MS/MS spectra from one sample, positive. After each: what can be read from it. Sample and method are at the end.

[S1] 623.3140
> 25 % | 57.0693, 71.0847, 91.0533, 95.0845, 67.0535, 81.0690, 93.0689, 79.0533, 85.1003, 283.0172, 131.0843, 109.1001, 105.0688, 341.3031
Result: Probably LPI 18:0, C27H53O12P, as [M+Na]+. Estimated probability 0.79. Retention 13.8 min.

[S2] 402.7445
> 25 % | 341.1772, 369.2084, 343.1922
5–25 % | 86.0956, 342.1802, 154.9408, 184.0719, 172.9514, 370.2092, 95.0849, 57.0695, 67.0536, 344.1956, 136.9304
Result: By mass alone: 95.0849 C7H11+, 86.0956 C5H12N+, 67.0536 C5H7+, 57.0695 C4H9+. No confident formula. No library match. Retention 13.8 min.

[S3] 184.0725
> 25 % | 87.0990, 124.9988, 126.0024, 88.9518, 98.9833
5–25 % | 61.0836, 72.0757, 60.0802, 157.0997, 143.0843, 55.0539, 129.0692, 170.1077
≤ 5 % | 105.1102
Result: Losses from the precursor: C3H9N to 124.9988. Peaks explained: 124.9988 C2H6O4P+, 98.9833 H4O4P+, 60.0802 C3H10N+. The ion is C5H15NO4P+. Possibly formed in the source. Some main peaks are unassigned, so the spectrum may be mixed. Retention 13.9 min.

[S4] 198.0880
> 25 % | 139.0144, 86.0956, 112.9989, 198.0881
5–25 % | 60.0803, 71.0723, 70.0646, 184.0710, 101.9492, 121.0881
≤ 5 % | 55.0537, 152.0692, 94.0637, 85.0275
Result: Losses from the precursor: C3H9N to 139.0144. The ion is C6H17NO4P+. Estimated probability 1.00. Retention 13.9 min.
Possible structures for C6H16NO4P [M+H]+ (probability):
  2-[hydroxy(methoxy)phosphoryl]oxyethyl-trimethylazanium, COP(=O)([O-])OCC[N+](C)(C)C, p=0.30
  none of these, p=0.70

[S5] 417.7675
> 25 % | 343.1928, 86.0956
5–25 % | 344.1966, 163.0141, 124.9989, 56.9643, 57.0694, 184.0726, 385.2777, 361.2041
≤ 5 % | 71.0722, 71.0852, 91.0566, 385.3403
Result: By mass alone: 86.0956 C5H12N+, 57.0694 C4H9+. No confident formula. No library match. Retention 13.9 min.

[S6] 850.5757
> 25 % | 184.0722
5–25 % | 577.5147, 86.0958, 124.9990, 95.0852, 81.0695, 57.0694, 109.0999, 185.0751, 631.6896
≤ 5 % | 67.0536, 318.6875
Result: By mass alone: 109.0999 C8H13+, 95.0852 C7H11+, 86.0958 C5H12N+, 81.0695 C6H9+, 57.0694 C4H9+. No confident formula. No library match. Retention 13.9 min.

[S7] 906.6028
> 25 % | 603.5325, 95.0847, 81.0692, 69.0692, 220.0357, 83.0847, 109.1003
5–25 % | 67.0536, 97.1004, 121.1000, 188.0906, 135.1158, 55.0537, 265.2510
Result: Likely CCCCCC=CCC=CCCCCCCCC(=O)OC(COC(=O)CCCCCCCCCCCCCCCCC)COP(=O)(O)OCCNCC1(O)OCC(O)C(O)C1O or a close isomer (C47H88NO13P, [M+H]+). Class: Glycerophospholipids. Estimated probability 0.70. Retention 14.0 min.
Possible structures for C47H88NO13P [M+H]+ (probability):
  CCCCCC=CCC=CCCCCCCCC(=O)OC(COC(=O)CCCCCCCCCCCCCCCCC)COP(=O)(O)OCCNCC1(O)OCC(O)C(O)C1O, p=0.70
  none of these, p=0.30

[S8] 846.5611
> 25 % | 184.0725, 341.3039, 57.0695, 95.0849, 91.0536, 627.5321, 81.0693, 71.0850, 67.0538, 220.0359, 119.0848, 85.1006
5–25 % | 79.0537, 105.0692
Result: By mass alone: 119.0848 C9H11+, 95.0849 C7H11+, 91.0536 C7H7+, 85.1006 C6H13+, 81.0693 C6H9+, 71.0850 C5H11+, 67.0538 C5H7+, 57.0695 C4H9+. Commonly read as 91.0536 (benzyl or tropylium), though other structures fit. No confident formula. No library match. Retention 14.0 min.

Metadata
Mass spectrometer: Orbitrap Fusion Lumos
Run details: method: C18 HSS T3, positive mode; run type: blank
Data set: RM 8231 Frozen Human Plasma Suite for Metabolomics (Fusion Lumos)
